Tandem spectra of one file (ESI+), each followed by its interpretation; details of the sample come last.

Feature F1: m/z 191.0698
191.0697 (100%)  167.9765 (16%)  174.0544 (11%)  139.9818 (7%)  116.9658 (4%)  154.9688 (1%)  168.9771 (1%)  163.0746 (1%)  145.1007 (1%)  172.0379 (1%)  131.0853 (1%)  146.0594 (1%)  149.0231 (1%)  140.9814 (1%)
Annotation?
Ion formula probably C11H11O3+. A better scan would help confirm this. tR 98 s.

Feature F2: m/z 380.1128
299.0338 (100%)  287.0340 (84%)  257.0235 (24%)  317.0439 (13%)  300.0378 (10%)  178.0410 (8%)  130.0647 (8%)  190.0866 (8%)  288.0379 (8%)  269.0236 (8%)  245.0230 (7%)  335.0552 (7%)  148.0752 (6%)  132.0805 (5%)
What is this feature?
Fragments with one fitting formula: 132.0805 C9H10N+, 130.0647 C9H8N+. tR 100 s.

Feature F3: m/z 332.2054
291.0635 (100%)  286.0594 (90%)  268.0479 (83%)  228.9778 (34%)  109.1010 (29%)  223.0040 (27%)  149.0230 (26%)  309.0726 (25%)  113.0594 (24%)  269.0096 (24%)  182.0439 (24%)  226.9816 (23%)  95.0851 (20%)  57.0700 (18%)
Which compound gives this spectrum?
Ion formula probably C16H30NO6+. A better scan would help confirm this. Some main peaks are unassigned, so the spectrum may be mixed. tR 101 s.

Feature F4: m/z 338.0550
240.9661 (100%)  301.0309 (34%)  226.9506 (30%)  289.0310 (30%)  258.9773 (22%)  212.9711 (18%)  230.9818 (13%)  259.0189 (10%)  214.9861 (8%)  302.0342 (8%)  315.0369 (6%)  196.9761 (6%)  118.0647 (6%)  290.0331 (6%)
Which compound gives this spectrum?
Likely inorganic or metal-containing ion. A better scan would help confirm this. Confidence 0.78. tR 102 s.

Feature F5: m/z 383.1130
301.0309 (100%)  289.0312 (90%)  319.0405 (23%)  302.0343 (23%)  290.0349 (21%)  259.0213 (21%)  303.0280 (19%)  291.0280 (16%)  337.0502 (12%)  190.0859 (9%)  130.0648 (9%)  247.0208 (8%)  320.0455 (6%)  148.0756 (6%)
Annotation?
Fragments with one fitting formula: 130.0648 C9H8N+. tR 103 s.

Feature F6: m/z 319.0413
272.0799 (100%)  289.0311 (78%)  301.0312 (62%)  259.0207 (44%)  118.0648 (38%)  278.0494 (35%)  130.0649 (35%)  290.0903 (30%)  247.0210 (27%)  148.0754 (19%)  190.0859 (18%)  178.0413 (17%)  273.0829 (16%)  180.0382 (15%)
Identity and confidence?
Ion formula probably C13H12NaO8+. A better scan would help confirm this. Some main peaks are unassigned, so the spectrum may be mixed. tR 104 s.

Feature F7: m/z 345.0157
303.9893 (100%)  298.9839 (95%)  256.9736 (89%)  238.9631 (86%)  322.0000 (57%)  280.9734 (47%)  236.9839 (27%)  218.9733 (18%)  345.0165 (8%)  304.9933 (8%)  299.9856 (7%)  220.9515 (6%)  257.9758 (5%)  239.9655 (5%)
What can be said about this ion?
Likely inorganic or metal-containing ion. Confidence 0.80. tR 105 s.

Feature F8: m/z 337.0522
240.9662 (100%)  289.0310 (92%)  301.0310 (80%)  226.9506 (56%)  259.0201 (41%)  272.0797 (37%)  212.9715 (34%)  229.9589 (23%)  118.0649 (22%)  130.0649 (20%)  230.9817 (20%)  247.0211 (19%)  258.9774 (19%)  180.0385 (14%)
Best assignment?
Ion formula probably C13H17Cl2N2O4+. The selected precursor is its M+2 isotope peak. tR 107 s.

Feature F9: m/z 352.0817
299.0340 (100%) [C13H13Cl2N2O2+ loss of 2 H2O + NH3]  287.0341 (85%) [C12H13Cl2N2O2+ loss of CH7NO2]  257.0236 (24%) [C11H11Cl2N2O+ loss of C2H9NO3]  226.9813 (17%)  317.0448 (10%) [C13H15Cl2N2O3+ loss of H2O + NH3]  245.0235 (9%) [C10H11Cl2N2O+]  130.0649 (8%) [C9H8N+]  300.0375 (8%)  190.0860 (8%) [C11H12NO2+]  118.0647 (7%) [C8H8N+]  178.0410 (7%) [C10H9ClN+]  269.0241 (6%) [C12H11Cl2N2O+ loss of CH9NO3]  311.0686 (5%)  288.0356 (5%)
What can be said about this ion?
Tentatively CC(=O)Nc1ccc(C(O)C(CO)NC(=O)C(Cl)Cl)cc1 (C13H16Cl2N2O4, [M+NH4]+). Class: Benzene and substituted derivatives. Confidence 0.67. tR 108 s.
Structure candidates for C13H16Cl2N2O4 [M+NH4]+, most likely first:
- CC(=O)Nc1ccc(C(O)C(CO)NC(=O)C(Cl)Cl)cc1 (0.67)
- CC(=O)Nc1cccc(C(O)C(CO)NC(=O)C(Cl)Cl)c1 (in silico) (0.03)
- not listed (0.30)

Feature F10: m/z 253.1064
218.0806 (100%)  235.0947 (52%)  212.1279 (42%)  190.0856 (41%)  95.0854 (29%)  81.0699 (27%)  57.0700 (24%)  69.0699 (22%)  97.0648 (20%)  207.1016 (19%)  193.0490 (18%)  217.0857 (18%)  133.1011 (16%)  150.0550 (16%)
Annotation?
Ion C13H17O5+, likely [M+H]+ of C13H16O5; structure open. tR 109 s.

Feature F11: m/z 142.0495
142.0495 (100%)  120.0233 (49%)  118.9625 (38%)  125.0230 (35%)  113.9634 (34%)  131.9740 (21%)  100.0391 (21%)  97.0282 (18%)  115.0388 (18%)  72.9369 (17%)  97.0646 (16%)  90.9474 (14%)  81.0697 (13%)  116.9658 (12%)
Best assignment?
The ion is C6H8NO3+. A better scan would help confirm this. tR 109 s.

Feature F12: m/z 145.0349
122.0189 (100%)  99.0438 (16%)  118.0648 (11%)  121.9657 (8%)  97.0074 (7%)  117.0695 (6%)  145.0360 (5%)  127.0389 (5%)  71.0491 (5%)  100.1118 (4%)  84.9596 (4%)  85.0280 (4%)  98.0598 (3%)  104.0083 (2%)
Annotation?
Fragments with one fitting formula: 99.0438 C5H7O2+. tR 109 s.

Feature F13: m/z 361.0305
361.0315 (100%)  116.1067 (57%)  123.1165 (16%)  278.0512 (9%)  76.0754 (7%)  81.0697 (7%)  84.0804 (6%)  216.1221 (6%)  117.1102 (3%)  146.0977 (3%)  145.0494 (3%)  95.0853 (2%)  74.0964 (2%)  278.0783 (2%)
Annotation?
Fragments with one fitting formula: 123.1165 C9H15+, 116.1067 C6H14NO+, 84.0804 C5H10N+, 81.0697 C6H9+, 76.0754 C3H10NO+. tR 111 s.

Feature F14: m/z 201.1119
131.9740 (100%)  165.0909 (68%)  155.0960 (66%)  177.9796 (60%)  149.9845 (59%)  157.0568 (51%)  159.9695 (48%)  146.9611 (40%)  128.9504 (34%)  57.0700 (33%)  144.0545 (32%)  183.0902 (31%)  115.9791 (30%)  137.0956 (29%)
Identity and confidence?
Ion formula probably C10H17O4+. A better scan would help confirm this. Some main peaks are unassigned, so the spectrum may be mixed. tR 111 s.

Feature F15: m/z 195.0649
153.0905 (100%)  137.0593 (58%) [C8H9O2+ loss of C2H2O2]  125.0230 (53%) [C6H5O3+ loss of C4H6O]  181.0854 (48%)  142.0495 (44%)  139.0386 (36%) [C7H7O3+ loss of C3H4O]  125.0593 (34%) [C7H9O2+ loss of C3H2O2]  180.1014 (30%)  139.0749 (25%) [C8H11O2+ loss of C2O2]  109.0645 (23%) [C7H9O+ loss of C3H2O3]  81.0697 (21%) [C6H9+]  115.0386 (18%) [C5H7O3+ loss of C5H4O]  111.0801 (16%) [C7H11O+ loss of C3O3]  97.0281 (13%) [C5H5O2+ loss of C5H6O2]
What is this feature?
Ion C10H11O4+, likely [M+H]+ of C10H10O4; structure open. Confidence 0.80. tR 111 s.

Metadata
Organism or sample type: Alternaria
Mass spectrometer: Q Exactive
Study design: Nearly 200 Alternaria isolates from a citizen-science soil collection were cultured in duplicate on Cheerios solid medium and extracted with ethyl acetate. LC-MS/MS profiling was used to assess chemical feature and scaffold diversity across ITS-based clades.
Material: fungal culture extract
Method: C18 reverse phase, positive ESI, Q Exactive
Time: 3 weeks
Extract: ethyl acetate
Dataset: Chemical and Genetic Fungal Diversity
